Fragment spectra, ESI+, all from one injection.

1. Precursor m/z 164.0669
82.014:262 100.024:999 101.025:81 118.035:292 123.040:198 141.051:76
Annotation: Likely magnesium adduct ion: MgC6H10N3O+. Confidence 0.87. Retention time: 0.2 min.

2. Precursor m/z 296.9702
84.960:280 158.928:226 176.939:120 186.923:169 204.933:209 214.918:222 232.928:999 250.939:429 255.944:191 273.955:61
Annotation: Likely inorganic or metal-containing ion. Confidence 0.80. Retention time: 0.2 min.

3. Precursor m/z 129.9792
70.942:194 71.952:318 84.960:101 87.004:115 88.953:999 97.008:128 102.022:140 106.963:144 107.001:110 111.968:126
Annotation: Likely nickel adduct ion: NiC3H6NO+. A better scan would help confirm this. Confidence 0.80. Retention time: 0.2 min.

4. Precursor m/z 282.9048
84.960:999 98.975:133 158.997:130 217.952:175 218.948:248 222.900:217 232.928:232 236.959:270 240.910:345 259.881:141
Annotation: Likely inorganic or metal-containing ion. A better scan would help confirm this. Confidence 0.78. Retention time: 0.2 min.

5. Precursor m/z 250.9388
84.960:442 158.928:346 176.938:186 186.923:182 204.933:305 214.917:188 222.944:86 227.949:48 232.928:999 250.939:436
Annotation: Likely inorganic or metal-containing ion. Confidence 0.80. Retention time: 0.2 min.

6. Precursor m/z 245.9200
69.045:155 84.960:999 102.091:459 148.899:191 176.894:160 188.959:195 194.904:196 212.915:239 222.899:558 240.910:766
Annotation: Likely inorganic or metal-containing ion. Confidence 0.80. Retention time: 0.2 min.

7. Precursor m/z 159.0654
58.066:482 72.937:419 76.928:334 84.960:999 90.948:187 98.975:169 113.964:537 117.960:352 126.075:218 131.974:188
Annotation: Not annotated. Retention time: 0.2 min.

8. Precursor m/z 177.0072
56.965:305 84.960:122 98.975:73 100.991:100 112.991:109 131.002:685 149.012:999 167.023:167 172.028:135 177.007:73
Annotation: Likely calcium adduct ion: CaC4H9O5+. Confidence 0.97. Retention time: 0.3 min.

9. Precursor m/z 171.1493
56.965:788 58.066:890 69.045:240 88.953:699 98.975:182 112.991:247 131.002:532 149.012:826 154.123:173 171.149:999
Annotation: The ion is C9H19N2O+. A better scan would help confirm this. Some main peaks are unassigned, so the spectrum may be mixed. Retention time: 0.3 min.

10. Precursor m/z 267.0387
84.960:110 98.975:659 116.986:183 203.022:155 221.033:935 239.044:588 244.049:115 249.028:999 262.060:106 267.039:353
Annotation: Likely calcium adduct ion: CaC7H15O8+. Confidence 0.88. Retention time: 0.3 min.

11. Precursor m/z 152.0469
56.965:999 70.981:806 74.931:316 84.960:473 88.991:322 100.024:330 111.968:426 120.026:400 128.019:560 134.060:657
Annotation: Not annotated. Retention time: 0.3 min.

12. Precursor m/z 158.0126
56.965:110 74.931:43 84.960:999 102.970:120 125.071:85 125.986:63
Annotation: Likely inorganic or metal-containing ion. Confidence 0.80. Retention time: 0.3 min.

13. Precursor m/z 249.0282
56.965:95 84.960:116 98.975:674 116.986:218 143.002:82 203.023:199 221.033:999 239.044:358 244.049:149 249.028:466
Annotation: Likely calcium adduct ion: CaC7H13O7+. Confidence 0.95. Retention time: 0.3 min.

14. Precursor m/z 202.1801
62.061:174[C2H8NO+] 84.960:93 88.953:52 101.950:182 102.091:535[C5H12NO+] 119.961:75 137.971:43 160.987:75 161.030:49 202.180:999[C11H24NO2+ (precursor)]
Annotation: Likely formula C11H23NO2 ([M+H]+, ion C11H24NO2+). A better scan would help confirm this. Confidence 0.72. Retention time: 0.3 min.
Possible structures for C11H23NO2 [M+H]+ (probability): 4-Hydroxy-1-(2-hydroxyethyl)-2,2,6,6-tetramethylpiperidine, CC1(C)CC(O)CC(C)(C)N1CCO 0.36; none of these 0.64

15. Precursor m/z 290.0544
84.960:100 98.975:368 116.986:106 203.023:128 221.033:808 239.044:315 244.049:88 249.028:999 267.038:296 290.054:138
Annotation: Likely calcium adduct ion: CaC9H16NO7+. Confidence 0.70. Retention time: 0.3 min.

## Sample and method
Acquired on: Q Exactive
This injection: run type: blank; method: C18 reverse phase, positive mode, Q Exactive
Title: ONR Primary - plasma
Repository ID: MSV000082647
